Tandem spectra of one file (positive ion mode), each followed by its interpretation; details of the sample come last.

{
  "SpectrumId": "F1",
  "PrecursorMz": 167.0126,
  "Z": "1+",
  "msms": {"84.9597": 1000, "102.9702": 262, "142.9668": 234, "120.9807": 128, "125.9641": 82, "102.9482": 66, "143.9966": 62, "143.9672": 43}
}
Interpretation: Reads as inorganic or metal-containing ion. (p = 0.80). Eluted at 329 s.

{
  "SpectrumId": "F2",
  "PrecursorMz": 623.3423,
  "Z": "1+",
  "msms": {"255.2110": [1000, "C19H27+"], "273.2201": [296, "C19H29O+"], "147.1166": [151, "C11H15+"], "159.1164": [95, "C12H15+"], "409.6631": 86, "513.5628": 82, "145.1014": [79, "C11H13+"], "614.6708": 79, "584.7740": 69, "450.2763": 68, "53.9879": 60, "124.0126": 57}
}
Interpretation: Ion C33H51O11+, likely [M+H]+ of C33H50O11; structure open. (p = 0.81). Eluted at 326 s.

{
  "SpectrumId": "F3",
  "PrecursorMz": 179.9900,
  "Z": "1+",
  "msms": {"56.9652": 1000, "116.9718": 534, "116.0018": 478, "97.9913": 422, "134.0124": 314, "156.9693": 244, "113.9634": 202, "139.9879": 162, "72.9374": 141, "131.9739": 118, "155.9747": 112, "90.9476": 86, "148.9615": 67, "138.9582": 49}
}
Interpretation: Reads as inorganic or metal-containing ion. (p = 0.80). Eluted at 314 s.

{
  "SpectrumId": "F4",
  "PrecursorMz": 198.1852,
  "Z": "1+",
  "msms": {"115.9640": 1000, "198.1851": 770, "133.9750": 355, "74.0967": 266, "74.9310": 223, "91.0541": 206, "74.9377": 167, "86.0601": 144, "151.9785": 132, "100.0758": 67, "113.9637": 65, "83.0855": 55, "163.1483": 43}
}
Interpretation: Ion formula C12H24NO+; adduct and structure open. A better scan would help confirm this. Much of the strong signal is not assigned to this ion. Eluted at 329 s.

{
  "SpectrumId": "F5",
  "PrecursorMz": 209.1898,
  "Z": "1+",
  "msms": {"209.1898": [1000, "precursor"], "125.0960": [264, "C8H13O+"], "85.1011": [240, "C6H13+"], "84.9597": 213, "95.0855": [211, "C7H11+"], "57.0703": [198, "C4H9+"], "135.1166": [183, "C10H15+"], "109.1010": [180, "C8H13+"], "153.1275": [166, "C10H17O+"], "83.0856": [152, "C6H11+"], "121.1012": [86, "C9H13+"], "107.0856": [83, "C8H11+"], "117.9596": 77, "149.0604": 56, "111.0806": [52, "C7H11O+"], "167.1426": [50, "C11H19O+"], "93.0701": [45, "C7H9+"], "135.9700": 44, "191.1803": 44, "59.0495": [42, "C3H7O+"], "69.0703": [39, "C5H9+"], "64.0316": [34, "C5H4+•"]}
}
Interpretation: Ion formula C14H25O+; adduct and structure open. (p = 1.00). Eluted at 319 s.
Possible structures for C14H26O2 [M+H-H2O]+ (probability): 0.30 2,4,7,9-Tetramethyl-5-decyne-4,7-diol, CC(C)CC(C)(O)C#CC(C)(O)CC(C)C | 0.70 none of these

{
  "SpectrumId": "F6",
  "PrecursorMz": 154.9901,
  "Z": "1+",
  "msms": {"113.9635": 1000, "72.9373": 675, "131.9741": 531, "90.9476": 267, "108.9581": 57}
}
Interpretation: Reads as inorganic or metal-containing ion. (p = 0.80). Eluted at 321 s.

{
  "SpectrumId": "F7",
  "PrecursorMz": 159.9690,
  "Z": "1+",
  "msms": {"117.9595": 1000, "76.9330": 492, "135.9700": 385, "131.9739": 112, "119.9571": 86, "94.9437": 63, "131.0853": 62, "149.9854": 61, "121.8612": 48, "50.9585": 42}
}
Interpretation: Reads as inorganic or metal-containing ion. (p = 0.80). Eluted at 327 s.

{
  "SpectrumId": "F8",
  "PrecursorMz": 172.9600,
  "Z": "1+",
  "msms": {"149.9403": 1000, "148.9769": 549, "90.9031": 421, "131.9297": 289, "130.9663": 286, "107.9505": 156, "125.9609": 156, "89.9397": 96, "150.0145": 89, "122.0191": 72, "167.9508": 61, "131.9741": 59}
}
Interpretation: Reads as inorganic or metal-containing ion. (p = 0.80). Eluted at 322 s.

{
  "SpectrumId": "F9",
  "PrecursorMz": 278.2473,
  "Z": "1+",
  "msms": {"278.2473": [1000, "precursor"], "80.9479": 134, "95.0855": [131, "C7H11+"], "121.1010": [127, "C9H13+"], "246.1479": 124, "93.0698": [124, "C7H9+"], "79.0544": [70, "C6H7+"], "81.0700": [55, "C6H9+"], "67.0543": [49, "C5H7+"], "107.0856": [49, "C8H11+"], "109.1008": [34, "C8H13+"], "149.0250": 32, "77.8862": 26}
}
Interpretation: Ion formula C18H32NO+; adduct and structure open. (p = 0.97). Eluted at 322 s.

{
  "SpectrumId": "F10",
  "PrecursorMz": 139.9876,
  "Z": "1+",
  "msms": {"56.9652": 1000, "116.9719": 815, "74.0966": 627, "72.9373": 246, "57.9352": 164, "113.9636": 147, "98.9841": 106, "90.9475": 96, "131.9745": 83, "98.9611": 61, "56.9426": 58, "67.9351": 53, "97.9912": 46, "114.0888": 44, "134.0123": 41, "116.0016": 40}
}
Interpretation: Reads as inorganic or metal-containing ion. (p = 0.80). Eluted at 315 s.

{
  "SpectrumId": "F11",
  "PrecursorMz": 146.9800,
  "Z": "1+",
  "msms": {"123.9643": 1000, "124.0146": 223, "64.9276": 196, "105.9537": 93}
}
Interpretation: Reads as inorganic or metal-containing ion. A better scan would help confirm this. (p = 0.78). Eluted at 320 s.

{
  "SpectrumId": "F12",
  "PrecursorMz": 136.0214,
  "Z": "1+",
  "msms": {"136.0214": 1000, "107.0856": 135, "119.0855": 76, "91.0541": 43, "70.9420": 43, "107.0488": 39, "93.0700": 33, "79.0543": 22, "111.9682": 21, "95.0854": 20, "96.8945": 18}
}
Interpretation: Unassigned. Eluted at 320 s.

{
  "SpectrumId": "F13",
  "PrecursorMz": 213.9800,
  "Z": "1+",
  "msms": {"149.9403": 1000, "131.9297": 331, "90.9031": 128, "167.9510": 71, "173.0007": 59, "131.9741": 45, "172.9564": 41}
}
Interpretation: Reads as inorganic or metal-containing ion. (p = 0.80). Eluted at 321 s.

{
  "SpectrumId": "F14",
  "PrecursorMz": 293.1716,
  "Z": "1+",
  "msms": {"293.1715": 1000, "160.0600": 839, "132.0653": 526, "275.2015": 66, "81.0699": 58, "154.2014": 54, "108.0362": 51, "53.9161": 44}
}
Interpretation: By mass alone: 132.0653 C5H10NO3+, 81.0699 C6H9+. Eluted at 315 s.

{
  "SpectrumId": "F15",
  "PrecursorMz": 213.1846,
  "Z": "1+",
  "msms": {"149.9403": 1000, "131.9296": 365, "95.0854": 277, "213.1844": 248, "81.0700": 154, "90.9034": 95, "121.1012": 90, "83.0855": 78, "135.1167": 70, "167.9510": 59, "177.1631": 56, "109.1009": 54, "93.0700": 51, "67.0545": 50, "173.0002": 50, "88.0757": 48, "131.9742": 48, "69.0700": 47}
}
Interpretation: Ion C13H25O2+, likely [M+H]+ of C13H24O2; structure open. Much of the strong signal is not assigned to this ion. Eluted at 322 s.

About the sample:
Organism: Homo sapiens
Acquired on: Q Exactive
Sample: clinical group: sleep deprivation; sampling clock time: 17:20; extract: methanol-water (4:1); time: Visit1; material: blood plasma; method: C18 positive mode Q Exactive
Title: ONR Primary - Human-Plasma
MassIVE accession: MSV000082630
